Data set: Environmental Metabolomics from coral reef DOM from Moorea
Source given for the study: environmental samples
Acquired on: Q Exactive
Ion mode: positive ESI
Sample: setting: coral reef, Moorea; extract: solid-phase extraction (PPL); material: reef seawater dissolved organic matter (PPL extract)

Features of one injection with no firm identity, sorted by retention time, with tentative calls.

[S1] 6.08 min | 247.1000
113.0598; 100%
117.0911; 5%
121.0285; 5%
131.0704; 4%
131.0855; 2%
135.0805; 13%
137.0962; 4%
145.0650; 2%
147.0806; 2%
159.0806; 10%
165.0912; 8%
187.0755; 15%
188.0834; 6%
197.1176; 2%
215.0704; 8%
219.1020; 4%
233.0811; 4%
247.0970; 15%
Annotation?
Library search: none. Candidate ion formulas, none certain: C11H19O4S+ (74% of fragment height). Low-mass fragments fit 117.0911 C6H13O2+, 113.0598 C6H9O2+.

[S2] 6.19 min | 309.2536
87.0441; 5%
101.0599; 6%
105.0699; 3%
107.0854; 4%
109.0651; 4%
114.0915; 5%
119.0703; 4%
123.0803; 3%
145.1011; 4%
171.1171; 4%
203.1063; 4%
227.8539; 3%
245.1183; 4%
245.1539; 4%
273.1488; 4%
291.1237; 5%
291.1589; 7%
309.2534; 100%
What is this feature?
Tentative composition C18H33N2O2+. Another ion of the same compound would help confirm this.

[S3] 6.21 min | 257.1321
81.0701; 3%
83.0856; 6% = C6H11+
88.0759; 6% = C4H10NO+
95.0857; 3%
102.0010; 11% = C3H4NOS+
109.1014; 2%
119.0856; 3%
123.1171; 3%
129.9961; 2%
133.1014; 3%
156.0841; 4% = C8H14NS+
161.0964; 3%
179.1066; 4% = C11H15O2+ (loss of CH6N2S)
184.0793; 94% = C9H14NOS+ (loss of C3H7NO)
207.1021; 2%
212.0742; 100% = C10H14NO2S+ (loss of C2H7N)
229.1377; 13% = C11H21N2OS+ (loss of CO)
257.1350; 8% = C12H21N2O2S+ (precursor)
What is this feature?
C12H21N2O2S+; most likely C12H20N2O2S as [M+H]+. No structure assigned.

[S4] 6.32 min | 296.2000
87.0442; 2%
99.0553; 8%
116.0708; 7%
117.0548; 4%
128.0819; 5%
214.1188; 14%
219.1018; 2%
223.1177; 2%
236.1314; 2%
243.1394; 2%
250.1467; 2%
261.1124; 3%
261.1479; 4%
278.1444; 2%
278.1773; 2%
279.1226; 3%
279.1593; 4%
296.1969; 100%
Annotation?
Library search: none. No formula scored well. Low-mass fragments fit 87.0442 C4H7O2+.

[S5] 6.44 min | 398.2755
87.0443; 8% = C4H7O2+
101.0598; 9% = C5H9O2+
103.0755; 16% = C5H11O2+
131.0704; 100% = C6H11O3+
285.1490; 5%
299.1639; 6%
303.1224; 5%
317.1385; 8%
317.1750; 11%
321.1336; 7%
327.1592; 5%
335.1490; 9%
345.1702; 11%
363.1432; 13%
363.1811; 17%
381.1507; 9%
381.1924; 6%
398.2762; 11% = C18H40NO8+ (precursor)
Annotation?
C18H40NO8+; most likely C18H36O8 as [M+NH4]+. No structure assigned.
Chance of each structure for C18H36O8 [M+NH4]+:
CC(O)COC(C)COC(C)COC(C)COC(C)COC(C)C(=O)O (in silico) 0.13
CC(O)COC(C)COC(C)COC(C)C(=O)OC(C)COC(C)CO 0.04
other 0.83

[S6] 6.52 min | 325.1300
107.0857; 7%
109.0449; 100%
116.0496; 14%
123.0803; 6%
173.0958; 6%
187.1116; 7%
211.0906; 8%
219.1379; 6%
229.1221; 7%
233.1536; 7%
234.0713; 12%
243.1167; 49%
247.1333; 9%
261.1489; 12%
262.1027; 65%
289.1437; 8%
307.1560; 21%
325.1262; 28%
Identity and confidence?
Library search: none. No formula scored well. Low-mass fragments fit 123.0803 C8H11O+, 116.0496 C8H6N+, 107.0857 C8H11+.

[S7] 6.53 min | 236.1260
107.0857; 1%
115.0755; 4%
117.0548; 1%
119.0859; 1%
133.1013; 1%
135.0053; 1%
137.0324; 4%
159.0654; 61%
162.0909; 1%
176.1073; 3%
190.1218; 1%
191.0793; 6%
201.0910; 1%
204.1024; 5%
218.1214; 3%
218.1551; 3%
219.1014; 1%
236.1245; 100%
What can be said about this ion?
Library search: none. No formula scored well. Low-mass fragments fit 159.0654 C7H11O4+, 115.0755 C6H11O2+.

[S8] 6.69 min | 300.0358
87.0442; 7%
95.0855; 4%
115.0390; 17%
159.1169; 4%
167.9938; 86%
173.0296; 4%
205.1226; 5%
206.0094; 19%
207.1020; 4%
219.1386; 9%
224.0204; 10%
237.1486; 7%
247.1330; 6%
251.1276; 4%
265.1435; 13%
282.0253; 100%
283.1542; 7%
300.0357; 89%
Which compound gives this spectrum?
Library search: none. Candidate ion formulas, none certain: C12H14NO4S2+ (57% of fragment height). If right, neutral C12H13NO4S2, [M+H]+. If C12H14NO4S2+: main product ions: 282.0253 C12H12NO3S2+, 224.0204 C10H10NOS2+, 206.0094 C10H8NS2+, 167.9938 C7H6NS2+, 115.0390 C5H7O3+, 87.0442 C4H7O2+. Precursor loses H2O to 282.0253, C5H8O4 to 167.9938.

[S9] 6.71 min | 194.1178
88.0217; 8%
105.0695; 1% = C8H9+ (loss of C3H7NO2)
106.0731; 1%
107.0490; 4% = C7H7O+ (loss of C4H9NO)
122.0966; 9% = C8H12N+ (loss of C3H4O2)
134.1048; 2%
135.0442; 25% = C8H7O2+ (loss of C3H9N)
136.0838; 2%
138.0549; 1%
148.0841; 1%
148.1211; 1%
150.0549; 4% = C8H8NO2+ (loss of C3H8)
153.0200; 1%
153.0909; 1%
165.0785; 11% = C9H11NO2+•
166.0858; 5% = C9H12NO2+ (loss of C2H4)
176.0797; 1%
194.1176; 100% = C11H16NO2+ (precursor)
What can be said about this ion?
C11H16NO2+; most likely C11H15NO2 as [M+H]+. No structure assigned.

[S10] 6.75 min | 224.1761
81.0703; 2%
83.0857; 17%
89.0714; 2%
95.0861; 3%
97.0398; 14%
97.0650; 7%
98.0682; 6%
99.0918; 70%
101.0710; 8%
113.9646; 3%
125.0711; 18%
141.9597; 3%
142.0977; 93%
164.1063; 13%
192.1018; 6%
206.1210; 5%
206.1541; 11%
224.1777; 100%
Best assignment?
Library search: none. Candidate ion formulas, none certain: C12H22N3O+ (66% of fragment height). If right, neutral C12H21N3O, [M+H]+. If C12H22N3O+: peaks explained: 164.1063 C10H14NO+, 142.0977 C6H12N3O+, 125.0711 C6H9N2O+, 101.0710 C4H9N2O+, 99.0918 C5H11N2+, 97.0650 C6H9O+, 97.0398 C4H5N2O+, 83.0857 C6H11+.

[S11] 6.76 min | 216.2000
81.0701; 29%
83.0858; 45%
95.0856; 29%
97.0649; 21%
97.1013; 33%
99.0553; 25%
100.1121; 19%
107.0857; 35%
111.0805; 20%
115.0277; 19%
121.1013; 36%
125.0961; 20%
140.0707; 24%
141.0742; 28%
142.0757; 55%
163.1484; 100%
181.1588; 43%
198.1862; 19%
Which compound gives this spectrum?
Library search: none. No formula scored well.

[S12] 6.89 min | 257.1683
81.0702; 2% = C6H9+
83.0857; 4% = C6H11+
86.0966; 3% = C5H12N+
93.0119; 16%
95.0856; 3% = C7H11+
119.0857; 3% = C9H11+
128.1069; 3% = C7H14NO+
158.0273; 3%
161.0960; 2%
161.1328; 2% = C12H17+ (loss of CH8N2OS)
163.0391; 2%
170.1178; 5%
175.0902; 22% = C7H15N2OS+ (loss of C6H10)
179.1070; 2%
194.1904; 3% = C13H24N+ (loss of HNOS)
207.1384; 2%
240.1962; 15%
257.1687; 100% = C13H25N2OS+ (precursor)
Identity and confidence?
C13H25N2OS+; most likely C13H24N2OS as [M+H]+. No structure assigned. A better scan would help confirm this.

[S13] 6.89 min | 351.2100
83.0857; 2%
88.0217; 15% = C3H6NS+
105.0700; 15% = C8H9+
107.0492; 2%
107.0858; 2%
119.0857; 5% = C9H11+
123.0806; 4% = C8H11O+
133.0649; 50% = C9H9O+
135.0805; 2%
147.0807; 6% = C10H11O+
153.1388; 2%
165.0913; 100% = C10H13O2+
187.1265; 67% = C9H19N2S+
287.1639; 2%
315.1593; 2%
319.1871; 14%
333.1698; 3%
351.2116; 33% = C19H31N2O2S+ (precursor)
Annotation?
Tentative composition C19H31N2O2S+.
Chance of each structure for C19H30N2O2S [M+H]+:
c1cc(C2CCCCO2)oc1CN1CCC(N2CCSCC2)CC1 0.13
COc1ccc(CCN(C)C(=S)NC2CCCCC2C)cc1OC 0.05
CCC1CCC(NC(=S)NCCc2ccc(OC)c(OC)c2)CC1 0.03
other 0.79

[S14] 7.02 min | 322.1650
93.0701; 10% = C7H9+
121.0649; 57% = C8H9O+
124.0758; 32% = C7H10NO+
138.0915; 15% = C8H12NO+
147.0443; 47% = C9H7O2+
149.0598; 15% = C9H9O2+
192.1383; 10% = C12H18NO+
220.1335; 24% = C13H18NO2+
223.1121; 38% = C16H15O+ (loss of CH9NO4)
238.1435; 13% = C13H20NO3+ (loss of C4H4O2)
241.1226; 52% = C16H17O2+ (loss of CH7NO3)
259.1331; 22% = C16H19O3+ (loss of CH5NO2)
269.1173; 28% = C17H17O3+ (loss of 2 H2O + NH3)
286.1805; 15%
287.1278; 44% = C17H19O4+ (loss of H2O + NH3)
287.1639; 8%
304.1908; 100%
305.1378; 27% = C17H21O5+ (loss of NH3)
Identity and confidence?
Tentative composition C17H24NO5+.

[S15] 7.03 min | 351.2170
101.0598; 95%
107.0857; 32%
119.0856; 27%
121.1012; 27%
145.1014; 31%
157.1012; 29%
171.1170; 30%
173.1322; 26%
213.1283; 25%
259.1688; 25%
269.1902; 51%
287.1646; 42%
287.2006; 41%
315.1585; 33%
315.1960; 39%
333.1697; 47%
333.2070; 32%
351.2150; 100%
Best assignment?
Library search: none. No formula scored well. Precursor loses H2O to 333.2070, 2 H2O to 315.1960, CH2O2 + H2O to 287.2006. Low-mass fragments fit 173.1322 C13H17+, 171.1170 C13H15+, 157.1012 C12H13+, 145.1014 C11H13+, 121.1012 C9H13+, 119.0856 C9H11+, 107.0857 C8H11+, 101.0598 C5H9O2+.
